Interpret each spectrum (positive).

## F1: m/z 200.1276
200.1275 1000 <C10H18NO3+ precursor>, 128.0698 890 <C6H10NO2+>, 114.0549 655 <C5H8NO2+>, 82.0650 51 <C5H8N+>, 154.1274 35, 182.1128 35, 155.1215 33
ID: Likely formula C10H17NO3 ([M+H]+, ion C10H18NO3+). Estimated probability 0.81. Retention 31 s.

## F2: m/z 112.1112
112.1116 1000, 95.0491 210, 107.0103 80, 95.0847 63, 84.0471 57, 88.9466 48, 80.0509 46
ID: Precursor loses NH3 to 95.0847. By mass alone: 95.0847 C7H11+. Retention 35 s.

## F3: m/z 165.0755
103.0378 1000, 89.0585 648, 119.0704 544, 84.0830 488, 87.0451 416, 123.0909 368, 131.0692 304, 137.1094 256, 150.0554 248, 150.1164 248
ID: Likely formula C6H12O5 ([M+H]+, ion C6H13O5+). Retention 32 s.

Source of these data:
Organism: Homo sapiens
MS platform: maXis
Study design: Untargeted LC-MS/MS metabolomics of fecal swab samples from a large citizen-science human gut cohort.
Material: feces
Clinical group: unhealthy (not otherwise specified)
Extract: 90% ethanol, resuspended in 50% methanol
Project: AmericanGut3K dataset
MassIVE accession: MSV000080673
